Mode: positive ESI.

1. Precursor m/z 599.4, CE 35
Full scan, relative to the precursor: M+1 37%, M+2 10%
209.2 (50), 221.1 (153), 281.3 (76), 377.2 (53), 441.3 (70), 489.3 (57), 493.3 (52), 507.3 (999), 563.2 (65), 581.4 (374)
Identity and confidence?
Ion formula probably C40H55O4+. The call may need more than this one scan. It comes off at 37.1 min.

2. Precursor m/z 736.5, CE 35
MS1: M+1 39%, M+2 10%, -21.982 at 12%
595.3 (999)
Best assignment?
Ion formula probably C41H71NO8P+. The call may need more than this one scan. It comes off at 38.7 min.

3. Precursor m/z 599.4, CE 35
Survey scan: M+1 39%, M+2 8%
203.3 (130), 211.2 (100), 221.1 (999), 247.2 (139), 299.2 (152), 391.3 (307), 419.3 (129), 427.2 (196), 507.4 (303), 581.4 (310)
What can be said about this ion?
Ion formula probably C40H55O4+. The call may need more than this one scan. It comes off at 39.7 min.

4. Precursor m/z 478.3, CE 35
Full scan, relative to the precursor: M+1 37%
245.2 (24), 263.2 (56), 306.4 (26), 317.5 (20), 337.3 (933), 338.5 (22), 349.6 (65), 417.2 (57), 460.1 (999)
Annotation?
Ion formula probably C23H45NO7P+. The call may need more than this one scan. It comes off at 39.8 min.

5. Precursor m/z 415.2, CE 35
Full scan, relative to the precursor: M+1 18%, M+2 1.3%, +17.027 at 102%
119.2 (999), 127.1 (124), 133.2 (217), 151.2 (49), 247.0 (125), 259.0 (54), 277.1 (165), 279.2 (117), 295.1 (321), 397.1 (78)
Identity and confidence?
Ion formula probably C24H31O6+. The call may need more than this one scan. It comes off at 40.3 min.

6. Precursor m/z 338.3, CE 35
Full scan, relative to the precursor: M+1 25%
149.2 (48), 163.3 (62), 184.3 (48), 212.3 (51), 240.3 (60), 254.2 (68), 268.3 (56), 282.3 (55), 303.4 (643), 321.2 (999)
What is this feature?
Ion formula probably C22H44NO+. The call may need more than this one scan. It comes off at 40.4 min.

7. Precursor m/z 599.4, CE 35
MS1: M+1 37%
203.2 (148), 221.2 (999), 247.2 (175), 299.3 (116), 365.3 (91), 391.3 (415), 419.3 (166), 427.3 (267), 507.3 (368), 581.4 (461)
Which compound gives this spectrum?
Ion formula probably C40H55O4+. The call may need more than this one scan. It comes off at 40.5 min.

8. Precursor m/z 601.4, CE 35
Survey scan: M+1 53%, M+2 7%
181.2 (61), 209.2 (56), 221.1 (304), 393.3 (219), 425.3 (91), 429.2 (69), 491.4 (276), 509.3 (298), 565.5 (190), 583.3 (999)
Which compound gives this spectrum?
Ion formula probably C40H57O4+. The call may need more than this one scan. It comes off at 45.6 min.

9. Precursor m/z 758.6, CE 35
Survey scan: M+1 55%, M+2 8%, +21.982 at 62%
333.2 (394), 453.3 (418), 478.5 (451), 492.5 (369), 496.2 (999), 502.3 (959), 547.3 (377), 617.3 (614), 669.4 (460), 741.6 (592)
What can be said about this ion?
Ion formula probably C42H81NO8P+. The call may need more than this one scan. It comes off at 48.8 min.

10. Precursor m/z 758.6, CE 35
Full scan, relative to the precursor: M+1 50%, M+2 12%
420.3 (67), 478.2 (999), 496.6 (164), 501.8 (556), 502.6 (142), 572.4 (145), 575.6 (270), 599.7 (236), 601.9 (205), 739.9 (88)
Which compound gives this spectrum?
Ion formula probably C42H81NO8P+. The call may need more than this one scan. It comes off at 50.1 min.

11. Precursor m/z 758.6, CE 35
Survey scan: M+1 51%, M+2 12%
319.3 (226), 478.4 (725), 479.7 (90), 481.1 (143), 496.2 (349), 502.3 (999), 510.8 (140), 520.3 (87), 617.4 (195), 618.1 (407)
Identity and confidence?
Ion formula probably C42H81NO8P+. The call may need more than this one scan. It comes off at 50.9 min.

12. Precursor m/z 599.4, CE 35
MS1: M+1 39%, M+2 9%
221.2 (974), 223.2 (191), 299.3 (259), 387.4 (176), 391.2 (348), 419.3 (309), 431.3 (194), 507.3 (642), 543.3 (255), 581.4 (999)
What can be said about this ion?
Ion formula probably C40H55O4+. The call may need more than this one scan. It comes off at 53.2 min.

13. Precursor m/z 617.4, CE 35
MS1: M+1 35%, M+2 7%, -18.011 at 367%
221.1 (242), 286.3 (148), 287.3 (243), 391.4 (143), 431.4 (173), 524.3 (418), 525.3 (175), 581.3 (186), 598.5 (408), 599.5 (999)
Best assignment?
Ion formula probably C40H57O5+. The call may need more than this one scan. It comes off at 53.3 min.

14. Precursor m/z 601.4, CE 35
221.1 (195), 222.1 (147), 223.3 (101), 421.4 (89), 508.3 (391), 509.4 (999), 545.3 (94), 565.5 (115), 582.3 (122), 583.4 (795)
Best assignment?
Ion formula probably C40H57O4+. The call may need more than this one scan. The spectrum may be mixed. It comes off at 53.6 min.

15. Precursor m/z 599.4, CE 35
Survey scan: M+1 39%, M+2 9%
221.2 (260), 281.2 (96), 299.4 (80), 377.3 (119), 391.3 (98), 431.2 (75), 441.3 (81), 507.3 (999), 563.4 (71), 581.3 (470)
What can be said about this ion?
Ion formula probably C40H55O4+. The call may need more than this one scan. It comes off at 53.6 min.

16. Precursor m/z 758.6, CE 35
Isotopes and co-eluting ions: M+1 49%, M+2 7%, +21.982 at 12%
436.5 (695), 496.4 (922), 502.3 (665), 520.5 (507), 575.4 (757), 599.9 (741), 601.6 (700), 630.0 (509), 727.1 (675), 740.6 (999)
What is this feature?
Ion formula probably C42H81NO8P+. The call may need more than this one scan. It comes off at 53.9 min.

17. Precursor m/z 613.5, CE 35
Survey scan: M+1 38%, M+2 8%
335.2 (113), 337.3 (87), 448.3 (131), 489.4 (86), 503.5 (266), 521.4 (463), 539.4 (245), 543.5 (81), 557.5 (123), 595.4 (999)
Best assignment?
Ion formula probably C39H65O5+. The call may need more than this one scan. It comes off at 54.3 min.

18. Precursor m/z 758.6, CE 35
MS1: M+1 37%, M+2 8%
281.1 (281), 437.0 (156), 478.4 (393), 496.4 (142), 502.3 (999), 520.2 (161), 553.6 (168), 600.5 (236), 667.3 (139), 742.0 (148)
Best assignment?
Ion formula probably C42H81NO8P+. The call may need more than this one scan. It comes off at 54.7 min.

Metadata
Source given for the study: Spinacia oleracea
Mass spectrometer: LTQ-FT (Thermo Fisher Scientific)
Sample metadata: organism: Spinacia oleracea; tissue: leaf; cultivar: Kurohaminstarland
Project: Comparison of leaf metabolites among spinach varieties
